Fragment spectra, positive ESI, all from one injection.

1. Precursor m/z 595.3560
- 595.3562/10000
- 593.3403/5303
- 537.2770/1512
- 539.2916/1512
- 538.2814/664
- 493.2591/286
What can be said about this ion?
Mass differences fit C4H8 to 539.2916. Ranked ion formulas (unconfirmed): C43H47O2+ 0.08. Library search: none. It comes off at 8.8 min.

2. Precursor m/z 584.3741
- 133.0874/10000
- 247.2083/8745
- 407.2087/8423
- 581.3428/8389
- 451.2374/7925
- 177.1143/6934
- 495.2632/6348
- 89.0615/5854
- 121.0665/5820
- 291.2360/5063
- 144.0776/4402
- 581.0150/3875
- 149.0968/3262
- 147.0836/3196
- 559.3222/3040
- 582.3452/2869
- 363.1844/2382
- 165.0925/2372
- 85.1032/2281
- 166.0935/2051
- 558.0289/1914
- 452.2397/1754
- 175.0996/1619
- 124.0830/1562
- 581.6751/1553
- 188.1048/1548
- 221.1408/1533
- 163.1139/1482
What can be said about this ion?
Small ions: 89.0615 C4H9O2+, 85.1032 C6H13+. Commonly read as 89.0615 (polyethylene glycol unit), though other structures fit. No formula scored well. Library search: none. It comes off at 7.0 min.

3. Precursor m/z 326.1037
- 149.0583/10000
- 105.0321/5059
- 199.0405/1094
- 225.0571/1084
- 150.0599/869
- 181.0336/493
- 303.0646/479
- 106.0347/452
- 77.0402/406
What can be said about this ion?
Ranked ion formulas (unconfirmed): C15H20NO5S+ 0.22. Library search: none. It comes off at 6.1 min.

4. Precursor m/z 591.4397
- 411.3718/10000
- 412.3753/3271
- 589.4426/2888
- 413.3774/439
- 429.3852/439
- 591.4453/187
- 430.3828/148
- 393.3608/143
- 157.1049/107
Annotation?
Mass differences fit C6H12O6 to 411.3718. Ranked ion formulas (unconfirmed): C32H64O7P+ 0.35. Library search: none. It comes off at 8.0 min.

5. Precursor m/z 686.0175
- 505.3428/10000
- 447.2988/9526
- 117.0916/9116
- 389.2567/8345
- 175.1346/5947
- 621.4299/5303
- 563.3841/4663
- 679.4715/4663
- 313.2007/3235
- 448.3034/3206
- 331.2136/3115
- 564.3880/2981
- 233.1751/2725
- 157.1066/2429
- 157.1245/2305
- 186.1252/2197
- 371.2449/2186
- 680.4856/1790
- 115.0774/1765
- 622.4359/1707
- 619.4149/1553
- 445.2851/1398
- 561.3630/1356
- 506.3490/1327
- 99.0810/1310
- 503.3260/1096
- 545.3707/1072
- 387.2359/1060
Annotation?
Small ions: 157.1245 C9H17O2+, 115.0774 C6H11O2+. No formula scored well. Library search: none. It comes off at 9.0 min.

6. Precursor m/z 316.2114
- 149.0589/10000 (C9H9O2+ (loss of C7H21NO3))
- 105.0336/3909 (C7H5O+)
- 216.1218/1903 (C10H18NO4+ (loss of C6H12O))
- 150.0620/1084
- 159.0641/703 (C7H11O4+ (loss of C9H19NO))
- 316.2133/477 (precursor)
- 176.0901/341
- 115.0387/293
- 217.1296/175
- 85.0659/172
- 102.0930/155
- 151.0665/155
- 99.0452/149
- 139.0374/126
- 106.0369/116
- 144.0652/110
Best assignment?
[M+H]+ of C16H29NO5; a weak lead is COC(=O)CCC(=O)OCCN1C(C)(C)CC(O)CC1(C)C or something close to it. This scan alone may not settle the call. Confidence 0.52. It comes off at 1.5 min.
Possible structures for C16H29NO5 [M+H]+ (probability): COC(=O)CCC(=O)OCCN1C(C)(C)CC(O)CC1(C)C, p=0.33 | C=C(CC(=O)OC)OOCCN1C(C)(C)CC(O)CC1(C)C, p=0.06 | COC(=O)CCC(=O)OCCN1C(C)(C)CCC(O)C1(C)C, p=0.04 | not listed, p=0.57

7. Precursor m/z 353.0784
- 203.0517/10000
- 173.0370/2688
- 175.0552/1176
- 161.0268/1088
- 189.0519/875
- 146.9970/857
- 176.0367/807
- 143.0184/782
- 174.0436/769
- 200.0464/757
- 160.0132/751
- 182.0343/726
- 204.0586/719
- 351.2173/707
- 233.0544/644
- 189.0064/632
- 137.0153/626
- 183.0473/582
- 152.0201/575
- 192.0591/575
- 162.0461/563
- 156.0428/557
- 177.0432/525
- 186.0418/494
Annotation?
Ion formula probably C15H23NaO2PS2+. This scan alone may not settle the call. It comes off at 0.2 min.

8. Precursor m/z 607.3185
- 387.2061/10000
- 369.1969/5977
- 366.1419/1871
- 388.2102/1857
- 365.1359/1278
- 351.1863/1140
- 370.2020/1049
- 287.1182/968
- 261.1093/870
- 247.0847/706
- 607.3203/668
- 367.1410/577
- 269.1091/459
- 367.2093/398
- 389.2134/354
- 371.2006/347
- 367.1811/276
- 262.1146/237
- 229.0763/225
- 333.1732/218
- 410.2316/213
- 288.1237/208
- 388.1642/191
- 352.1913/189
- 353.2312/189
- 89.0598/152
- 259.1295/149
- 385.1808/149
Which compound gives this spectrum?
Ranked ion formulas (unconfirmed): C29H53O9P2+ 0.17. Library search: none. It comes off at 4.7 min.

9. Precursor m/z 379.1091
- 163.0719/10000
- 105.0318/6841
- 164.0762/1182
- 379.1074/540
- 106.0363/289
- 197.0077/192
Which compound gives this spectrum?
Ranked ion formulas (unconfirmed): C16H19N4O5S+ 0.12. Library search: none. It comes off at 6.6 min.

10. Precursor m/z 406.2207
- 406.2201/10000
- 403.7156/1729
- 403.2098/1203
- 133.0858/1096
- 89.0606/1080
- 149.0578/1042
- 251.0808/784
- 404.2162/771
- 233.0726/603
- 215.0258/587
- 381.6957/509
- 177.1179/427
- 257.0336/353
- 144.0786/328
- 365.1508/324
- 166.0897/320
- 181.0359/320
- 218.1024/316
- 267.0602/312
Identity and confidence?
Ion formula probably C22H32NO6+. The call may need more than this one scan. It comes off at 3.7 min.

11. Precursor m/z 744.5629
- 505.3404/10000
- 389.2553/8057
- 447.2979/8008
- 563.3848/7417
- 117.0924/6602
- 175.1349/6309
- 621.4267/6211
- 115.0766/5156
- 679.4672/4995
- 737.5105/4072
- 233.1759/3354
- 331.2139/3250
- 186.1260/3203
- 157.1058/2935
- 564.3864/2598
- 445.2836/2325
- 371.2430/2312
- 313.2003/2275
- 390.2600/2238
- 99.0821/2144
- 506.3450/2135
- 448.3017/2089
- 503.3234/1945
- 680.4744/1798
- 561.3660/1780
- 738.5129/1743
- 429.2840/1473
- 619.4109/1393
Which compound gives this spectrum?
Ranked ion formulas (unconfirmed): C41H78NO10+ 0.23. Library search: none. It comes off at 9.4 min.

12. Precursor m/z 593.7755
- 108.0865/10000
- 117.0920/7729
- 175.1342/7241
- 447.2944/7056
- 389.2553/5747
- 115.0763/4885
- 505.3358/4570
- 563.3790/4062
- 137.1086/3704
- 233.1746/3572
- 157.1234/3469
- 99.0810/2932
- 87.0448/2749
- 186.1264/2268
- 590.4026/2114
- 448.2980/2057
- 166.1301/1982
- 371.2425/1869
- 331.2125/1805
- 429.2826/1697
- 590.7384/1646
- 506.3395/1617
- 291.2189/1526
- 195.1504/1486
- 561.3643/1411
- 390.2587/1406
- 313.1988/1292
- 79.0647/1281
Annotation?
Small ions: 137.1086 C8H13N2+, 87.0448 C4H7O2+. No formula scored well. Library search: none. It comes off at 10.4 min.

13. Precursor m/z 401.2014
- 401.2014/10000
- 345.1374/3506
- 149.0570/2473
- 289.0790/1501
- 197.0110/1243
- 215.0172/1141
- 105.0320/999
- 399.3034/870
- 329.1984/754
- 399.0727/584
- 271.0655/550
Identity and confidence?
Mass differences fit C4H8 to 345.1374. Ranked ion formulas (unconfirmed): C21H29N4O2S+ 0.10. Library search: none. It comes off at 6.4 min.

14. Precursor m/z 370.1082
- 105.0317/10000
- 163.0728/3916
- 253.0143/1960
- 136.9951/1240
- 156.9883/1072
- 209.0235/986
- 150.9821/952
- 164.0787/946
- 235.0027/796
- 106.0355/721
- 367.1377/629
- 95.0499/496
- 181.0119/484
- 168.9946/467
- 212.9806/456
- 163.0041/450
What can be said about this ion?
Ranked ion formulas (unconfirmed): C15H20N3O6S+ 0.33. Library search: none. It comes off at 6.6 min.

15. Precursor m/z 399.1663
- 149.0595/10000 (C9H9O2+)
- 105.0347/1636 (C7H5O+)
- 150.0644/1226
- 215.0255/676
- 145.0490/657 (C6H9O4+)
- 99.0459/486 (C5H7O2+)
- 259.1363/385
- 197.0115/382
- 123.0817/376
- 101.0241/297
- 193.0834/265
- 285.0691/265
- 163.1132/259
- 389.0949/259
- 147.1172/256
What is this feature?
Ion C19H27O9+, likely [M+H]+ of C19H26O9; structure open. Class: Benzene and substituted derivatives. Confidence 0.88. It comes off at 4.5 min.
Possible structures for C19H26O9 [M+H]+ (probability): O=C(O)CCC(=O)OCCOCCOCCOCCOC(=O)c1ccccc1 (in silico), p=0.20 | not listed, p=0.80

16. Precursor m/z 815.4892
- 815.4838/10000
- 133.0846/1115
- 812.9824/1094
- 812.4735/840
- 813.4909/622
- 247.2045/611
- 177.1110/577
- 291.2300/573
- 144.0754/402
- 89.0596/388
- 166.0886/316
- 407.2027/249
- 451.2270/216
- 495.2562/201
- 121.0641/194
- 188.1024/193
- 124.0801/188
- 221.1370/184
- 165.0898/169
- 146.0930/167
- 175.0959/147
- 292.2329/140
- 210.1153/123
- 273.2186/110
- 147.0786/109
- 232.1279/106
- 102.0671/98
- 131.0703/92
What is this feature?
Small ions: 144.0754 C5H10N3O2+, 89.0596 C4H9O2+. Commonly read as 89.0596 (polyethylene glycol unit), though other structures fit. No formula scored well. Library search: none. It comes off at 6.9 min.

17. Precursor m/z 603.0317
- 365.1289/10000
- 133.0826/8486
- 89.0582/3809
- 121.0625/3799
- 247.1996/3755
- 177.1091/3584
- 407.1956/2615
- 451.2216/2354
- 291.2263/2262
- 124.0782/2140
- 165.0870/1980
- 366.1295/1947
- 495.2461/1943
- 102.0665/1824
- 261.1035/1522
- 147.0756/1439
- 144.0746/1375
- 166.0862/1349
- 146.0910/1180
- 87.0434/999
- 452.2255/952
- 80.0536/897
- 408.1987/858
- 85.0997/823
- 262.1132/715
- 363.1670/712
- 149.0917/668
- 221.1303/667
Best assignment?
Small ions: 146.0910 C5H12N3O2+, 89.0582 C4H9O2+, 87.0434 C4H7O2+, 85.0997 C6H13+. Commonly read as 89.0582 (polyethylene glycol unit), though other structures fit. No formula scored well. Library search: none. It comes off at 6.9 min.

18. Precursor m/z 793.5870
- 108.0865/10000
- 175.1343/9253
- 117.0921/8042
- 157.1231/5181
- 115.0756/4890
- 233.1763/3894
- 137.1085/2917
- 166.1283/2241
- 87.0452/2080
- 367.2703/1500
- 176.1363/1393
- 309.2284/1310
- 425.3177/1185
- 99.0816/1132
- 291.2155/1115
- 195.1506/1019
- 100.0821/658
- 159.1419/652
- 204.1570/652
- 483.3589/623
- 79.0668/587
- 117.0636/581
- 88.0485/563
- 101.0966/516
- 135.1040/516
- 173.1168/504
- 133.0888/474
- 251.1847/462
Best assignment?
Small ions: 137.1085 C8H13N2+, 87.0452 C4H7O2+. No formula scored well. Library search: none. It comes off at 9.7 min.

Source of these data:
Species: Homo sapiens
Mass spectrometer: maXis
Preparation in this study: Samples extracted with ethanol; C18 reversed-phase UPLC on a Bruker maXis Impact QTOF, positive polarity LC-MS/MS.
Sample: material: skin swab; clinical group: healthy late preterm infant; method: C18 RP-UPLC maXis Impact positive mode
Tags: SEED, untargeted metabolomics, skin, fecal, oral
